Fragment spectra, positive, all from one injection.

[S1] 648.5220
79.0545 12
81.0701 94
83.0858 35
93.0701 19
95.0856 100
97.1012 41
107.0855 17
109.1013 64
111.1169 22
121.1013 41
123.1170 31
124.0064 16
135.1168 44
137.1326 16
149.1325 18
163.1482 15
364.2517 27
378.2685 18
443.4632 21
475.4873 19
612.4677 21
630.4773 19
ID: Small ions: 163.1482 C12H19+, 149.1325 C11H17+, 137.1326 C10H17+, 135.1168 C10H15+, 111.1169 C8H15+, 109.1013 C8H13+, 107.0855 C8H11+, 97.1012 C7H13+, 95.0856 C7H11+, 93.0701 C7H9+, 83.0858 C6H11+, 81.0701 C6H9+, 79.0545 C6H7+. No formula scored well. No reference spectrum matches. RT = 522 s

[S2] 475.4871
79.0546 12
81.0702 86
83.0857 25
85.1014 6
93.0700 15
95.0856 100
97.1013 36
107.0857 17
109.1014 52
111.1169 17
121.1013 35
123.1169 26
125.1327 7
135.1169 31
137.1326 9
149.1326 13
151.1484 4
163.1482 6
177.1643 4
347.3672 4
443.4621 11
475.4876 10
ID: Best ion formula, uncertain: C33H63O+. RT = 523 s.
Peaks: 475.4876 C33H63O+ precursor | 443.4621 C32H59+ (loss of CH4O) | 177.1643 C13H21+ | 163.1482 C12H19+ | 151.1484 C11H19+ | 149.1326 C11H17+ | 137.1326 C10H17+ | 135.1169 C10H15+ | 125.1327 C9H17+ | 111.1169 C8H15+ | 109.1014 C8H13+ | 107.0857 C8H11+ | 97.1013 C7H13+ | 95.0856 C7H11+ | 93.0700 C7H9+ | 85.1014 C6H13+ | 83.0857 C6H11+ | 81.0702 C6H9+ | 79.0546 C6H7+

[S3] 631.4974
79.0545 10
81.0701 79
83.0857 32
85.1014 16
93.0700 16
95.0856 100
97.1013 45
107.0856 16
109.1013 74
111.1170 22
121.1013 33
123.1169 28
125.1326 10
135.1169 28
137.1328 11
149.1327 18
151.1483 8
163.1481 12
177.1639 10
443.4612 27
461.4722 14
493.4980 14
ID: Small ions: 163.1481 C12H19+, 151.1483 C11H19+, 149.1327 C11H17+, 137.1328 C10H17+, 135.1169 C10H15+, 125.1326 C9H17+, 111.1170 C8H15+, 109.1013 C8H13+, 107.0856 C8H11+, 97.1013 C7H13+, 95.0856 C7H11+, 93.0700 C7H9+, 85.1014 C6H13+, 83.0857 C6H11+, 81.0701 C6H9+, 79.0545 C6H7+. Candidate ion formulas, none certain: C36H71O6S+, score 0.17. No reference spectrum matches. RT = 520 s

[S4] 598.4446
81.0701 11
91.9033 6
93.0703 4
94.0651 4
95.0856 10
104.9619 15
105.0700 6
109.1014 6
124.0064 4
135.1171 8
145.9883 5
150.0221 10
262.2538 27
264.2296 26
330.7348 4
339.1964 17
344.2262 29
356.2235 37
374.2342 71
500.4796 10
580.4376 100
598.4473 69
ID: Best ion formula, uncertain: C32H65NNaO5S+. RT = 521 s.
Peaks: 598.4473 C32H65NNaO5S+ precursor | 580.4376 C32H63NNaO4S+ (loss of H2O) | 500.4796 C32H63NNaO+ (loss of H2O4S) | 374.2342 C17H37NNaO4S+ | 356.2235 C17H35NNaO3S+ | 344.2262 C18H34NO3S+ | 339.1964 C17H32NaO3S+ | 264.2296 C15H31NNaO+ | 262.2538 C18H32N+ | 150.0221 C4H8NO3S+ | 145.9883 C2H5NNaO3S+ | 135.1171 C10H15+ | 124.0064 C2H6NO3S+ | 109.1014 C8H13+ | 105.0700 C8H9+ | 104.9619 H2NaO3S+ | 95.0856 C7H11+ | 94.0651 C6H8N+ | 93.0703 C7H9+ | 81.0701 C6H9+
Ranked candidates for C32H65NO5S [M+Na]+: Sulfobacin B, CC(C)CCCCCCCCCCCC(=O)NC(CS(=O)(=O)O)C(O)CCCCCCCCCCCC(C)C: 0.24 | not listed: 0.76

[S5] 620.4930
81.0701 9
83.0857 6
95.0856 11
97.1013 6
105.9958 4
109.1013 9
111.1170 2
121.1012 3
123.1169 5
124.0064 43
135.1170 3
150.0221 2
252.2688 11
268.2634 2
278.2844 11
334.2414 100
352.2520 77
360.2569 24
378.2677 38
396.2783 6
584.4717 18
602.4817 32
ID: Tentatively Sulfobacin A, CC(C)CCCCCCCCCCCC(O)CC(=O)NC(CS(=O)(=O)O)C(O)CCCCCCCCCCCC(C)C or a related isomer (C34H69NO6S, [M+H]+). Likely class: Fatty Acyls. RT = 522 s.
Peaks: 602.4817 C34H68NO5S+ (loss of H2O) | 584.4717 C34H66NO4S+ (loss of 2 H2O) | 396.2783 C19H42NO5S+ | 378.2677 C19H40NO4S+ | 360.2569 C19H38NO3S+ | 352.2520 C17H38NO4S+ | 334.2414 C17H36NO3S+ | 278.2844 C19H36N+ | 252.2688 C17H34N+ | 124.0064 C2H6NO3S+ | 109.1013 C8H13+ | 97.1013 C7H13+ | 95.0856 C7H11+ | 83.0857 C6H11+ | 81.0701 C6H9+
Ranked candidates for C34H69NO6S [M+H]+: Sulfobacin A, CC(C)CCCCCCCCCCCC(O)CC(=O)NC(CS(=O)(=O)O)C(O)CCCCCCCCCCCC(C)C: 0.51 | CCCCCCCCCCCCCCCC(O)C(=O)NC(CS(=O)(=O)O)C(O)CCCCCCCCCCCCCC: 0.09 | not listed: 0.40

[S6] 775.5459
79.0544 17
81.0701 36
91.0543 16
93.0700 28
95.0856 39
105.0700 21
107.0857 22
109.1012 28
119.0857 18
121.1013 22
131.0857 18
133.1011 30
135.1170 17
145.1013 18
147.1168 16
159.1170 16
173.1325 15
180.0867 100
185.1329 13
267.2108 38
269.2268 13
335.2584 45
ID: Small ions: 173.1325 C13H17+, 159.1170 C12H15+, 147.1168 C11H15+, 145.1013 C11H13+, 135.1170 C10H15+, 133.1011 C10H13+, 131.0857 C10H11+, 119.0857 C9H11+, 109.1012 C8H13+, 107.0857 C8H11+, 105.0700 C8H9+, 95.0856 C7H11+, 93.0700 C7H9+, 91.0543 C7H7+, 81.0701 C6H9+, 79.0544 C6H7+. Commonly read as 91.0543 (benzyl or tropylium), though other structures fit. No formula scored well. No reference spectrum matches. RT = 520 s

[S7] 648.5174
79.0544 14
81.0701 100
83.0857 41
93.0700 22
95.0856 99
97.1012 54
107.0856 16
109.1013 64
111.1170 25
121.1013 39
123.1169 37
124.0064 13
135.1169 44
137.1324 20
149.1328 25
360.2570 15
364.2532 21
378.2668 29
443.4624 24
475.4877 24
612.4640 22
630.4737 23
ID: Small ions: 149.1328 C11H17+, 137.1324 C10H17+, 135.1169 C10H15+, 111.1170 C8H15+, 109.1013 C8H13+, 107.0856 C8H11+, 97.1012 C7H13+, 95.0856 C7H11+, 93.0700 C7H9+, 83.0857 C6H11+, 81.0701 C6H9+, 79.0544 C6H7+. No formula scored well. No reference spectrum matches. RT = 520 s

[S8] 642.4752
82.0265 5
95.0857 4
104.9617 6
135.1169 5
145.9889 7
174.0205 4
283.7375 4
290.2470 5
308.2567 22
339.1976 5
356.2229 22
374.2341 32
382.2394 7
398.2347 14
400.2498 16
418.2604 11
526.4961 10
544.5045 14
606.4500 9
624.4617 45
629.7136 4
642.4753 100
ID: Tentatively Sulfobacin A, CC(C)CCCCCCCCCCCC(O)CC(=O)NC(CS(=O)(=O)O)C(O)CCCCCCCCCCCC(C)C or a related isomer (C34H69NO6S, [M+Na]+). RT = 521 s.
Peaks: 642.4753 C34H69NNaO6S+ precursor | 624.4617 C34H67NNaO5S+ (loss of H2O) | 418.2604 C19H41NNaO5S+ | 400.2498 C19H39NNaO4S+ | 398.2347 C19H37NNaO4S+ | 382.2394 C19H37NNaO3S+ | 374.2341 C17H37NNaO4S+ | 356.2229 C17H35NNaO3S+ | 339.1976 C17H32NaO3S+ | 308.2567 C17H35NNaO2+ | 174.0205 C4H9NNaO3S+ | 145.9889 C2H5NNaO3S+ | 135.1169 C10H15+ | 104.9617 H2NaO3S+ | 95.0857 C7H11+ | 82.0265 C2H5NNaO+
Ranked candidates for C34H69NO6S [M+Na]+: Sulfobacin A, CC(C)CCCCCCCCCCCC(O)CC(=O)NC(CS(=O)(=O)O)C(O)CCCCCCCCCCCC(C)C: 0.51 | not listed: 0.49

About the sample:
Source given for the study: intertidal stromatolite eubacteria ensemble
Mass spectrometer: Q Exactive
Preparation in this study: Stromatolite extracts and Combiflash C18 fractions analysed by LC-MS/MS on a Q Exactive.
Sample: setting: intertidal pool
Title: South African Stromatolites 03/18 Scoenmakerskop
